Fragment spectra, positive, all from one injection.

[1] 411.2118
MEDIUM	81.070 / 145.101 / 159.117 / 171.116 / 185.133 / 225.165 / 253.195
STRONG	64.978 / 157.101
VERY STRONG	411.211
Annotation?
Low-mass fragments fit 171.116 C13H15+, 159.117 C12H15+, 157.101 C12H13+, 145.101 C11H13+, 81.070 C6H9+. Eluted at 4.0 min.

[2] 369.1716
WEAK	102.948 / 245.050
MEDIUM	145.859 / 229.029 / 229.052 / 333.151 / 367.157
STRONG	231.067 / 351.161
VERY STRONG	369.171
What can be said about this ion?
Reads as iron adduct ion (FeC18H33O4+). (p = 0.64). Eluted at 5.3 min.

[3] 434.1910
WEAK	434.192 [C17H34NNaO8P+ (precursor)]
MEDIUM	70.065 [C4H8N+] / 72.081 [C4H10N+] / 120.081 [C8H10N+] / 129.103 / 146.982 [C2H5NaO4P+] / 251.127 [C14H19O4+]
STRONG	86.096 [C5H12N+]
VERY STRONG	104.107 [C5H14NO+] / 375.118 [C14H25NaO8P+ (C3H9N lost)]
Which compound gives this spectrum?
A weak lead: LPC 9:1;O, C17H34NO8P, [M+Na]+. (p = 0.51). Eluted at 2.7 min.

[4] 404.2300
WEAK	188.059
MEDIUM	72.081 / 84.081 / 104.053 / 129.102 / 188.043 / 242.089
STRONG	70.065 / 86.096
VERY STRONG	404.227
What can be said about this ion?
Ranked ion formulas (unconfirmed): C23H31N3NaO2+ (73% of fragment height). Low-mass fragments fit 86.096 C5H12N+, 84.081 C5H10N+, 72.081 C4H10N+, 70.065 C4H8N+. Eluted at 2.4 min.

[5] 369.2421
WEAK	97.065 [C6H9O+] / 145.102 / 155.084 [C12H11+] / 173.094 / 183.116 [C14H15+] / 229.993 / 239.143 [C17H19O+]
MEDIUM	195.117 [C15H15+]
VERY STRONG	369.242 [C24H33O3+ (precursor)]
Best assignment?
Ion formula probably C24H33O3+. (p = 0.83). Eluted at 6.1 min.
Chance of each structure for C24H32O3 [M+H]+: CCC12CCC3C(C4CC4C4=CC(=O)CCC43C)C1CCC21CCC(=O)O1 0.16; CCC12CCC3C4CCC(=O)C=C4C(CO)CC3C1C1CC1C21C=CCO1 0.13; CCC12CCC3C4CCC(=O)C=C4C4CC4C3C1C1CC1C2(O)C=CCO 0.11; something else 0.60

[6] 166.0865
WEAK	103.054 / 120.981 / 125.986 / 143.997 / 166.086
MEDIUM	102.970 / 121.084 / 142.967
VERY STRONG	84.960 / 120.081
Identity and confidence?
[M+H]+ of C9H11NO2, probably Phenylalanine, NC(Cc1ccccc1)C(=O)O. Much of the strong signal is not assigned to this ion. Eluted at 2.9 min.

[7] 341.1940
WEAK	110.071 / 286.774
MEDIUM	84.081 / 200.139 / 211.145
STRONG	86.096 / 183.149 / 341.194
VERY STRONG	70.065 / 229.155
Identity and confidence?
Low-mass fragments fit 86.096 C5H12N+, 84.081 C5H10N+, 70.065 C4H8N+. Eluted at 2.8 min.

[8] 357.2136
MEDIUM	130.050 [C5H8NO3+] / 183.149 [C10H19N2O+] / 211.145 [C11H19N2O2+]
STRONG	84.081 [C5H10N+] / 86.096 [C5H12N+] / 129.102 [C6H13N2O+] / 147.076 [C5H11N2O3+] / 357.213 [C16H29N4O5+ (precursor)]
VERY STRONG	70.065 [C4H8N+] / 244.129 [C10H18N3O4+]
Which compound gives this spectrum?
[M+H]+ of C16H28N4O5; a weak lead is Ile-Pro-Gln, CCC(C)C(N)C(=O)N1CCCC1C(=O)NC(CCC(N)=O)C(=O)O or something close to it. (p = 0.52). Eluted at 0.6 min.
Chance of each structure for C16H28N4O5 [M+H]+: Leu-Pro-Gln, CC(C)CC(N)C(=O)N1CCCC1C(=O)NC(CCC(N)=O)C(=O)O 0.24; Ile-Pro-Gln, CCC(C)C(N)C(=O)N1CCCC1C(=O)NC(CCC(N)=O)C(=O)O 0.15; something else 0.61

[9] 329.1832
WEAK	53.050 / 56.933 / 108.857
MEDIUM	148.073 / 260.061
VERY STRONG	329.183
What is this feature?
Ion formula probably C17H26N2NaO3+. A better scan would help confirm this. Eluted at 4.1 min.

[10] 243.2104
MEDIUM	67.054 [C5H7+] / 95.085 [C7H11+] / 97.026 / 109.101 [C8H13+] / 131.085 [C10H11+] / 135.117 [C10H15+] / 173.132 [C13H17+ (C5H10 lost)] / 187.148 [C14H19+ (C4H8 lost)] / 213.079
VERY STRONG	243.211 [C18H27+ (precursor)]
Best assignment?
Ion formula probably C18H27+. (p = 0.76). Eluted at 7.5 min.

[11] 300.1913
WEAK	80.002 / 84.081 [C5H10N+] / 129.889 / 132.101 [C6H14NO2+]
MEDIUM	211.144 [C11H19N2O2+ (C3H7NO2 lost)] / 254.149 [C12H20N3O3+ (C2H6O lost)] / 300.189 [C14H26N3O4+ (precursor)]
STRONG	86.096 [C5H12N+]
VERY STRONG	70.065 [C4H8N+] / 187.107 [C8H15N2O3+]
Which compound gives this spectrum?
C14H26N3O4+; most likely C14H25N3O4 as [M+H]+. No structure assigned. (p = 0.98). Eluted at 0.8 min.
Chance of each structure for C14H25N3O4 [M+H]+: Ile-Pro-Ala, CCC(C)C(N)C(=O)N1CCCC1C(=O)NC(C)C(=O)O 0.16; Leu-Pro-Ala, CC(C)CC(N)C(=O)N1CCCC1C(=O)NC(C)C(=O)O 0.11; something else 0.73

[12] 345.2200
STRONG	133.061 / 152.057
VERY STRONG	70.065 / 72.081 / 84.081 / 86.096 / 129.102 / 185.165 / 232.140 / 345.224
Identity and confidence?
Low-mass fragments fit 129.102 C6H13N2O+, 86.096 C5H12N+, 84.081 C5H10N+, 72.081 C4H10N+, 70.065 C4H8N+. Eluted at 0.4 min.

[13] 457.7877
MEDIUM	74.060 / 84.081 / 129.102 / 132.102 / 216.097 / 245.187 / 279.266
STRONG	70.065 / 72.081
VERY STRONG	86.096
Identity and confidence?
Low-mass fragments fit 132.102 C6H14NO2+, 129.102 C6H13N2O+, 86.096 C5H12N+, 84.081 C5H10N+, 74.060 C3H8NO+, 72.081 C4H10N+, 70.065 C4H8N+. Eluted at 2.8 min.

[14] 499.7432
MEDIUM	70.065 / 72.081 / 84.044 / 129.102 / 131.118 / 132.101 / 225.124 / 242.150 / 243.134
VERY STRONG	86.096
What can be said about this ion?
Low-mass fragments fit 131.118 C6H15N2O+, 129.102 C6H13N2O+, 86.096 C5H12N+, 84.044 C4H6NO+, 72.081 C4H10N+, 70.065 C4H8N+. Eluted at 2.5 min.

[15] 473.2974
WEAK	129.103 [C6H13N2O+]
MEDIUM	70.066 [C4H8N+] / 84.081 [C5H10N+] / 197.128 [C10H17N2O2+] / 201.123 [C9H17N2O3+] / 231.171 [C11H23N2O3+]
STRONG	72.081 [C4H10N+] / 215.139 [C10H19N2O3+] / 243.133 [C11H19N2O4+]
VERY STRONG	86.096 [C5H12N+]
Which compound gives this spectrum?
C22H41N4O7+; most likely C22H40N4O7 as [M+H]+. No structure assigned. (p = 0.71). Eluted at 3.1 min.

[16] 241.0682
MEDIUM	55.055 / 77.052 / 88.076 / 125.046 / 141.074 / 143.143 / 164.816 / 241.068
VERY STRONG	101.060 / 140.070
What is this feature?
Low-mass fragments fit 101.060 C5H9O2+, 88.076 C4H10NO+, 55.055 C4H7+. Eluted at 1.1 min.

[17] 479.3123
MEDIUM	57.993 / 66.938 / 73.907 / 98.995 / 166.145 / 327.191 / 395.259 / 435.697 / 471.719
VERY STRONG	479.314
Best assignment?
Ion formula probably C26H48KO5+. This ion alone may not settle the call. Eluted at 7.4 min.

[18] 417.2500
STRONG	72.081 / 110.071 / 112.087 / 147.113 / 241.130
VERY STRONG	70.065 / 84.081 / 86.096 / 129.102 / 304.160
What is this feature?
Ranked ion formulas (unconfirmed): C22H33N4O4+ (83% of fragment height). Low-mass fragments fit 147.113 C6H15N2O2+, 129.102 C6H13N2O+, 110.071 C5H8N3+, 86.096 C5H12N+, 84.081 C5H10N+, 72.081 C4H10N+, 70.065 C4H8N+. Eluted at 0.5 min.

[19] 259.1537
MEDIUM	83.086 [C6H11+] / 135.080 [C9H11O+] / 153.091 [C9H13O2+]
STRONG	55.055 [C4H7+] / 107.086 [C8H11+] / 189.112 [C9H17O4+ (C4H6O lost)] / 203.128 [C10H19O4+ (C3H4O lost)] / 259.155 [C13H23O5+ (precursor)]
VERY STRONG	97.101 [C7H13+] / 125.096 [C8H13O+]
Identity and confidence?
C13H23O5+; most likely C13H22O5 as [M+H]+. No structure assigned. (p = 0.86). Eluted at 3.8 min.
Chance of each structure for C13H22O5 [M+H]+: COC(=O)CCCCCCCC(=O)OCC1CO1 (in silico) 0.05; 9-[(3-methyloxiran-2-yl)methoxy]-9-oxononanoic acid, CC1OC1COC(=O)CCCCCCCC(=O)O 0.04; 10-(oxiran-2-ylmethoxy)-10-oxodecanoic acid, O=C(O)CCCCCCCCC(=O)OCC1CO1 0.03; something else 0.88

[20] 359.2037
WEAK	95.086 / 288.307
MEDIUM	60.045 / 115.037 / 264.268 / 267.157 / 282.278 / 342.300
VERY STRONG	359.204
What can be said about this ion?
Low-mass fragments fit 95.086 C7H11+, 60.045 C2H6NO+. Eluted at 6.4 min.

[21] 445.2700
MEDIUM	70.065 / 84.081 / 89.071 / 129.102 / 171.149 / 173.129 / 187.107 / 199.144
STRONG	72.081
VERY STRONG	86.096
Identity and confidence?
Ranked ion formulas (unconfirmed): C25H37N2O5+ (82% of fragment height). Low-mass fragments fit 171.149 C9H19N2O+, 129.102 C6H13N2O+, 89.071 C3H9N2O+, 86.096 C5H12N+, 84.081 C5H10N+, 72.081 C4H10N+, 70.065 C4H8N+. Eluted at 2.6 min.

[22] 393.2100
MEDIUM	104.053 / 130.066 [C9H8N+] / 175.087 [C10H11N2O+] / 201.124 [C9H17N2O3+]
STRONG	70.065 [C4H8N+] / 86.096 [C5H12N+] / 217.097 [C12H13N2O2+] / 263.139 [C14H19N2O3+]
VERY STRONG	120.081 [C8H10N+] / 234.123 [C12H16N3O2+]
Best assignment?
[M+H]+ of C19H28N4O5; a weak lead is Asn-Phe-Leu, CC(C)CC(NC(=O)C(Cc1ccccc1)NC(=O)C(N)CC(N)=O)C(=O)O or something close to it. Class: Polypeptides. (p = 0.52). Eluted at 3.0 min.
Chance of each structure for C19H28N4O5 [M+H]+: Asn-Phe-Leu, CC(C)CC(NC(=O)C(Cc1ccccc1)NC(=O)C(N)CC(N)=O)C(=O)O 0.32; Asn-Phe-Ile, CCC(C)C(NC(=O)C(Cc1ccccc1)NC(=O)C(N)CC(N)=O)C(=O)O 0.09; something else 0.59

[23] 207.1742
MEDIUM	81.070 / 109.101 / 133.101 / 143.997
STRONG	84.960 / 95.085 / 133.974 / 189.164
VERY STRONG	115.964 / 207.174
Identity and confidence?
C14H23O+; most likely C14H22O as [M+H]+. No structure assigned. Eluted at 7.9 min.

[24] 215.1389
MEDIUM	72.081 [C4H10N+] / 84.960 / 113.963 / 176.939 / 186.777 / 198.021 / 204.934 / 215.139 [C10H19N2O3+ (precursor)]
STRONG	86.096 [C5H12N+]
VERY STRONG	70.065 [C4H8N+]
Annotation?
C10H19N2O3+; most likely C10H18N2O3 as [M+H]+. No structure assigned. Class: Carboxylic acids and derivatives. A better scan would help confirm this. (p = 0.88). Eluted at 2.4 min.
Chance of each structure for C10H18N2O3 [M+H]+: H-Pro-Val-OH, CC(C)C(NC(=O)C1CCCN1)C(=O)O 0.10; something else 0.90

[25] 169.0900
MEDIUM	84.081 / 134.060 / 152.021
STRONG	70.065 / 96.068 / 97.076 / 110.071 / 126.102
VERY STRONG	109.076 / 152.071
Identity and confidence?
No confident match or formula. Eluted at 0.3 min.

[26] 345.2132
MEDIUM	70.065 [C4H8N+] / 84.081 [C5H10N+] / 169.098 [C8H13N2O2+] / 197.092 [C9H13N2O3+] / 229.118 [C10H17N2O4+] / 246.143
STRONG	86.096 [C5H12N+] / 187.108 [C8H15N2O3+] / 214.119 [C9H16N3O3+]
VERY STRONG	72.081 [C4H10N+]
Annotation?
C15H29N4O5+; most likely C15H28N4O5 as [M+H]+. No structure assigned. (p = 0.92). Eluted at 2.2 min.
Chance of each structure for C15H28N4O5 [M+H]+: Val-Asn-Ile, CCC(C)C(NC(=O)C(CC(N)=O)NC(=O)C(N)C(C)C)C(=O)O 0.19; Val-Asn-Leu, CC(C)CC(NC(=O)C(CC(N)=O)NC(=O)C(N)C(C)C)C(=O)O 0.05; something else 0.76

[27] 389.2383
MEDIUM	89.060 [C4H9O2+] / 143.117 [C7H15N2O+] / 219.134 [C9H19N2O4+]
STRONG	70.065 [C4H8N+] / 72.081 [C4H10N+] / 84.081 [C5H10N+] / 120.081 [C8H10N+] / 129.102 [C6H13N2O+] / 173.128 [C8H17N2O2+]
VERY STRONG	86.096 [C5H12N+]
What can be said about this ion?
C17H33N4O6+; most likely C17H32N4O6 as [M+H]+. No structure assigned. (p = 0.83). Eluted at 2.5 min.

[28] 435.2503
MEDIUM	57.034 [C3H5O+] / 71.086 [C5H11+]
STRONG	57.070 [C4H9+] / 81.070 [C6H9+] / 95.086 [C7H11+] / 98.984 [H4O4P+] / 435.250 [C21H40O7P+ (precursor)]
VERY STRONG	137.000 [C3H6O4P+] / 155.010 [C3H8O5P+] / 299.257 [C18H35O3+]
What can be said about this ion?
A weak lead: LPG 15:0, C21H43O9P, [M+H-2H2O]+. (p = 0.64). Eluted at 6.0 min.

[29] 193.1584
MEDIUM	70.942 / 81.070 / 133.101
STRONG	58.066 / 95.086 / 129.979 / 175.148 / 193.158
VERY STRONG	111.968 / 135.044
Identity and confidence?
C13H21O+; most likely C13H20O as [M+H]+. No structure assigned. Much of the strong signal is not assigned to this ion. Eluted at 6.5 min.

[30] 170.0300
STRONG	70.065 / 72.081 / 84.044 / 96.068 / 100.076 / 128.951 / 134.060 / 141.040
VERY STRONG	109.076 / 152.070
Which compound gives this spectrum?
No confident match or formula. Eluted at 0.3 min.

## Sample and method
Organism or sample type: Rattus norvegicus
Mass spectrometer: Q Exactive
Extract: 50% MeOH
Material: cecum
Setting: site NY
Method: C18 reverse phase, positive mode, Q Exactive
Data set: CMI - SEED - Cecum Metabolomics
